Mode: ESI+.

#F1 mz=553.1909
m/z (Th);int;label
145.026;23.6;C9H5O2+
149.058;5.7;C9H9O2+
177.053;100.0;C10H9O3+
178.056;19.7;
179.070;16.2;C10H11O3+
207.065;5.3;C11H11O4+
208.072;5.0;
209.078;7.9;C11H13O4+
219.099;5.2;C13H15O3+
325.088;5.1;C15H17O8+
325.115;4.9;
337.111;5.9;C13H21O10+
355.127;6.8;
373.127;54.7;C20H21O7+
374.133;13.6;
535.178;11.4;C26H31O12+ (H2O lost)
550.185;7.0;
551.299;6.0;
Likely formula C26H32O13 ([M+H]+, ion C26H33O13+). Estimated probability 0.90. Eluted at 138 s.

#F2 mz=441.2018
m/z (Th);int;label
110.022;16.4;C5H4NO2+
145.048;3.9;C6H9O4+
152.069;41.2;C8H10NO2+
153.070;4.1;
169.097;66.4;C8H13N2O2+
177.051;5.7;
193.050;4.5;C10H9O4+
204.063;19.6;C11H10NO3+
205.067;5.7;
218.977;3.7;
258.112;9.9;C15H16NO3+
259.112;6.7;C19H15O+
265.082;4.0;
276.120;23.4;C15H18NO4+
277.123;10.4;
438.179;4.6;
439.169;27.9;
441.202;100.0;C24H29N2O6+ precursor
Likely formula C24H28N2O6 ([M+H]+, ion C24H29N2O6+). This scan alone may not settle the call. Estimated probability 0.71. Eluted at 139 s.

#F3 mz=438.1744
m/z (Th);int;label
97.027;7.7;C5H5O2+
110.022;14.7;C5H4NO2+
135.115;8.0;C10H15+
152.070;15.9;C8H10NO2+
153.122;6.4;
155.142;5.4;C10H19O+
167.069;6.0;C9H11O3+
169.095;19.6;
171.134;14.5;
189.143;11.6;
204.065;24.1;C11H10NO3+
217.085;6.2;C13H13O3+
228.064;5.6;C13H10NO3+
258.112;56.9;C15H16NO3+
259.107;6.9;
276.121;89.8;C15H18NO4+
277.127;17.2;
438.173;100.0;C21H28NO9+ precursor
Likely formula C21H27NO9 ([M+H]+, ion C21H28NO9+). This scan alone may not settle the call. Estimated probability 0.77. Eluted at 140 s.

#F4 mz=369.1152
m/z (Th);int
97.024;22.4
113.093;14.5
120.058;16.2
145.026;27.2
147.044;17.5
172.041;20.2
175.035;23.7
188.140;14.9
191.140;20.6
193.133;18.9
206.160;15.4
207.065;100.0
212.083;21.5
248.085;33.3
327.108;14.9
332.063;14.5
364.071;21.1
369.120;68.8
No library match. No formula scored well. Eluted at 141 s.

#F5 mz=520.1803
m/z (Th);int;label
127.042;12.0;
145.029;40.9;C9H5O2+
162.068;10.8;
175.037;14.8;C10H7O3+
177.052;100.0;C10H9O3+
178.055;25.1;
179.071;25.5;
207.060;20.5;
209.088;10.6;
227.169;10.8;
233.061;11.4;
325.107;33.8;C19H17O5+
355.117;27.0;C20H19O6+
373.050;12.7;C18H13O9+
373.128;61.8;
517.184;16.7;
517.236;18.8;
520.180;18.2;C25H30NO11+ precursor
Likely formula C25H29NO11 ([M+H]+, ion C25H30NO11+). Class: Carboxylic acids and derivatives. This scan alone may not settle the call. Estimated probability 0.90. Eluted at 142 s.
Ranked candidates for C25H29NO11 [M+H]+: COc1cc(C(O)C(CO)Oc2ccc(C=CC(=O)NC(CCC(=O)O)C(=O)O)cc2OC)ccc1O (in silico) 0.19; something else 0.81

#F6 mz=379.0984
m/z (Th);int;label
91.054;2.2;C7H7+
117.975;2.4;
121.063;1.8;
145.045;1.1;C4H10NaO4+
210.174;1.5;
227.064;2.0;
243.101;2.0;C15H15O3+
259.115;1.9;
293.101;1.8;C15H17O6+ (CH3NaO3 lost)
307.098;1.4;
308.108;1.4;
327.084;1.2;
329.079;1.3;
335.108;12.4;C15H20NaO7+ (CO2 lost)
336.111;1.4;
351.729;1.4;
369.088;1.7;
379.099;100.0;
Likely formula C16H20O9 ([M+Na]+, ion C16H20NaO9+). This ion alone may not settle the call. Estimated probability 0.74. Eluted at 143 s.

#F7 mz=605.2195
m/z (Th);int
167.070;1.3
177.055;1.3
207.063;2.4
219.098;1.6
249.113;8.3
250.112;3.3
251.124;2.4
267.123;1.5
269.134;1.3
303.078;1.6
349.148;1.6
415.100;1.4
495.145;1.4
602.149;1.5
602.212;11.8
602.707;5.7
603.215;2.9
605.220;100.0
Tentative composition C28H38NaO13+. Eluted at 145 s.

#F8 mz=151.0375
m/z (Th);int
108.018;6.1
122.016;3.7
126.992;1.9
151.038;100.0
Tentative composition C8H7O3+. This scan alone may not settle the call. Eluted at 152 s.

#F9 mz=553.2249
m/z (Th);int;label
127.034;3.0;C4H8NaO3+
137.060;2.7;C8H9O2+
145.026;3.0;C7H6NaO2+
177.054;12.8;C10H9O3+
178.058;3.1;
207.065;3.5;C11H11O4+
223.059;3.0;C11H11O5+
241.085;3.0;C15H13O3+
247.133;4.0;C15H19O3+
406.153;3.3;
424.155;2.5;
449.185;4.3;
467.065;3.0;
467.187;63.8;
468.189;13.5;
469.202;3.2;
550.189;3.3;
553.228;100.0;C25H38NaO12+ precursor
Tentative composition C25H38NaO12+. Estimated probability 0.51. Eluted at 155 s.

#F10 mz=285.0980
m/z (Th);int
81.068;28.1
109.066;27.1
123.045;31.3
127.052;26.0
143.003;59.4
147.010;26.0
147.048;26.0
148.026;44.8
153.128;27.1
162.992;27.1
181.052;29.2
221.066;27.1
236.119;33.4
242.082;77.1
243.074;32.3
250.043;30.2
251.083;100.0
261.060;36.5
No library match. No formula scored well. Losses from the precursor: C6H10O5 to 123.045, C6H8O6 to 109.066. Eluted at 156 s.

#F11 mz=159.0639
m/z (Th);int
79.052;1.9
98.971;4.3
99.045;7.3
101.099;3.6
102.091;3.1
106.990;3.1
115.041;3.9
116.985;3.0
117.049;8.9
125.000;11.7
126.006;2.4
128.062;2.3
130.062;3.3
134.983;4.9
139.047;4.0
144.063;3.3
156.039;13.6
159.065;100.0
Tentative composition C7H11O4+. This scan alone may not settle the call. Eluted at 158 s.

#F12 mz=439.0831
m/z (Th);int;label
109.101;25.0;C8H13+
123.116;8.5;C9H15+
133.096;10.3;
141.015;7.5;C4H6NaO4+
145.049;8.7;C6H9O4+
151.111;23.2;C10H15O+
207.065;12.0;C11H11O4+
243.158;58.6;
244.161;9.1;
278.140;11.1;
309.127;8.8;
363.071;13.2;C17H15O9+ (H5NaO3 lost)
407.057;48.8;C16H16NaO11+ (CH4O lost)
408.063;17.8;
423.149;6.9;
437.172;7.5;
437.220;18.4;
439.083;100.0;C17H20NaO12+ precursor
Likely formula C17H20O12 ([M+Na]+, ion C17H20NaO12+). This scan alone may not settle the call. Estimated probability 0.73. Eluted at 161 s.

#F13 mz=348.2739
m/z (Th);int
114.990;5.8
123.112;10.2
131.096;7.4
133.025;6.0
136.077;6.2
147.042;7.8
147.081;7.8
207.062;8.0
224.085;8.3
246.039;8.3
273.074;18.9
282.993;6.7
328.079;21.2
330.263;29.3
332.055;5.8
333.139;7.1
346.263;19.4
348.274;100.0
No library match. No formula scored well. Losses from the precursor: H2O to 330.263. Eluted at 163 s.

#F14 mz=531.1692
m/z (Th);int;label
147.043;16.7;C9H7O2+
175.037;22.1;C10H7O3+
177.048;13.8;
179.066;9.5;
201.048;11.1;
207.065;100.0;C11H11O4+
208.067;19.7;
277.085;13.2;C18H13O3+
290.056;10.7;
305.076;11.3;
307.098;12.6;C12H19O9+
309.106;8.1;
325.106;16.8;
337.106;34.0;C20H17O5+
355.113;21.0;C20H19O6+
369.123;11.1;
517.173;9.2;
529.261;10.5;
Tentative composition C23H31O14+. Estimated probability 0.83. Eluted at 169 s.

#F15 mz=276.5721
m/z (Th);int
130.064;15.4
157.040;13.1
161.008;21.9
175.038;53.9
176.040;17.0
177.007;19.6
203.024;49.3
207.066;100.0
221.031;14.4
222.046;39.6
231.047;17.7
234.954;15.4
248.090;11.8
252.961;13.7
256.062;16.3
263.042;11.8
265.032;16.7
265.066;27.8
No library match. No formula scored well. Eluted at 177 s.

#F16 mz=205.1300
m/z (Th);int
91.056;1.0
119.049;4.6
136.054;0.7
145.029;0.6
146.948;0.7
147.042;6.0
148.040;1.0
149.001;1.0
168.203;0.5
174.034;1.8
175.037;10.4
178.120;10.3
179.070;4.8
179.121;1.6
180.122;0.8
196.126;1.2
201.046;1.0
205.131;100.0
Tentative composition C10H18N2NaO+. Eluted at 181 s.

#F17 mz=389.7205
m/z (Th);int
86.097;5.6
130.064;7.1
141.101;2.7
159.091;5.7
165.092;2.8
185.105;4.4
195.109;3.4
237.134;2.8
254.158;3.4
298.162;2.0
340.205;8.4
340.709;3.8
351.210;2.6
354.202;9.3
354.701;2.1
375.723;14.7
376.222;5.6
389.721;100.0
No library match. No formula scored well. By mass alone: 86.097 C5H12N+. Often a marker: 86.097 (leucine or isoleucine immonium); isomers are possible. Eluted at 184 s.

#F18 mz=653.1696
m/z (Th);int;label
85.024;7.9;
127.039;16.7;C6H7O3+
145.048;6.4;C6H9O4+
162.057;6.6;
177.053;25.2;C10H9O3+
201.054;29.5;C12H9O3+
207.063;9.0;C11H11O4+
290.053;7.1;
301.032;6.8;C15H9O7+
305.078;6.9;C19H13O4+
332.050;19.0;
337.104;12.5;C20H17O5+
347.073;100.0;C17H15O8+
348.081;30.4;
355.114;13.8;C20H19O6+
408.693;16.5;
650.287;6.5;
653.171;9.9;C29H33O17+ precursor
Tentative composition C29H33O17+. Estimated probability 0.59. Eluted at 184 s.

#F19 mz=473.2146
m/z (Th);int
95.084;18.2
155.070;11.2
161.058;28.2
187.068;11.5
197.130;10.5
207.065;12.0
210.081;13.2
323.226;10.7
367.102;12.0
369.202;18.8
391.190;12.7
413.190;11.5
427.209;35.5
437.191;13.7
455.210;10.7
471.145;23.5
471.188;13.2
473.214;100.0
Tentative composition C26H33O8+. This scan alone may not settle the call. Eluted at 188 s.

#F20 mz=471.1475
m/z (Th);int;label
140.045;17.4;
149.059;12.6;C9H9O2+
163.037;14.2;C9H7O3+
167.068;19.3;C9H11O3+
168.074;8.4;
175.038;24.2;C10H7O3+
177.052;54.5;C10H9O3+
179.068;9.8;C10H11O3+
195.067;9.6;
205.047;49.9;C11H9O4+
207.062;31.7;
208.068;12.6;
223.057;41.1;C11H11O5+
229.080;8.0;
349.094;9.8;
369.113;8.4;C17H21O9+
469.163;9.0;
471.146;100.0;C21H27O12+ precursor
Likely formula C21H26O12 ([M+H]+, ion C21H27O12+). Estimated probability 0.74. Eluted at 190 s.
Ranked candidates for C21H26O12 [M+H]+: COc1cc(C=CC(=O)OCC2OC(OC3COC(=O)C3)C(O)C(O)C2O)cc(OC)c1O (in silico) 0.13; something else 0.87

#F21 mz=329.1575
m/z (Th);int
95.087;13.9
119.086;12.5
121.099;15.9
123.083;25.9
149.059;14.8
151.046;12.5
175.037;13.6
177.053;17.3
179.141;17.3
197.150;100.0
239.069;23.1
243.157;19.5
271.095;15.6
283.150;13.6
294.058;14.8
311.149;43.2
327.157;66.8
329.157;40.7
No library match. No formula scored well. Losses from the precursor: CH2O2 to 283.150, C3H2O3 to 243.157. By mass alone: 119.086 C9H11+. Eluted at 190 s.

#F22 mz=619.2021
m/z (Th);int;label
147.111;9.8;
175.036;13.3;
177.049;12.1;
207.064;100.0;C11H11O4+
208.064;15.4;
235.077;17.8;
275.126;23.5;C16H19O4+
277.082;12.6;C18H13O3+
295.095;25.8;C18H15O4+
307.096;21.6;C19H15O4+
323.092;21.8;
335.095;12.6;C13H19O10+
353.100;18.8;C20H17O6+
354.098;9.7;
369.122;14.5;
485.138;24.4;C25H25O10+
601.191;11.6;C30H33O13+ (H2O lost)
619.207;25.1;
Tentative composition C30H35O14+. Estimated probability 0.57. Eluted at 191 s.

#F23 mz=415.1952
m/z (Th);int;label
85.029;15.9;C4H5O2+
93.069;34.8;C7H9+
109.026;16.6;C6H5O2+
119.085;42.5;C9H11+
121.101;97.5;C9H13+
147.077;12.3;
149.094;100.0;
167.105;37.4;C10H15O2+
191.069;31.2;C11H11O3+
207.068;14.2;
219.017;14.2;
283.155;25.3;C15H23O5+
293.136;28.0;C16H21O5+
294.133;13.8;
311.150;63.7;C16H23O6+
350.109;12.7;
370.113;18.3;
393.121;31.6;
Ion formula C20H31O9+; adduct and structure open. This scan alone may not settle the call. Estimated probability 0.97. Eluted at 193 s.

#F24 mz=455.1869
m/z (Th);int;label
203.075;4.9;
209.148;3.1;C11H22NaO2+
219.090;3.4;
222.068;2.8;
239.022;4.2;
277.099;2.9;
321.144;4.3;
328.085;3.3;
329.150;3.9;
346.072;3.9;
350.115;2.9;
351.141;4.7;
369.153;53.7;C18H25O8+ (C2H7NaO2 lost)
370.154;14.8;
398.113;3.6;
413.090;3.1;
453.210;4.0;
455.187;100.0;C20H32NaO10+ precursor
Tentative composition C20H32NaO10+. This scan alone may not settle the call. Estimated probability 0.69. Eluted at 194 s.

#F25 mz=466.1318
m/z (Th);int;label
127.039;8.0;C6H7O3+
130.064;10.0;C9H8N+
201.167;6.9;
243.054;24.1;
257.046;6.8;
260.046;5.0;
271.020;6.8;
271.048;13.9;
274.043;5.6;
289.057;38.8;
304.023;5.1;
304.079;100.0;C15H14NO6+
305.086;15.6;
325.106;4.7;C19H17O5+
398.155;6.3;
460.190;5.4;
460.684;5.8;
466.136;43.1;C21H24NO11+ precursor
Likely formula C21H23NO11 ([M+H]+, ion C21H24NO11+). This scan alone may not settle the call. Estimated probability 0.84. Eluted at 195 s.

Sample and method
Organism or sample type: Citrus sinensis
Mass spectrometer: maXis 4G
Preparation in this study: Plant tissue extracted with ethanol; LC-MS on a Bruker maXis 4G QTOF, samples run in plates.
Material: Roots
Genotype: rootstock: Swingle
Strain: Valencia
Hlb disease rating: 3
Title: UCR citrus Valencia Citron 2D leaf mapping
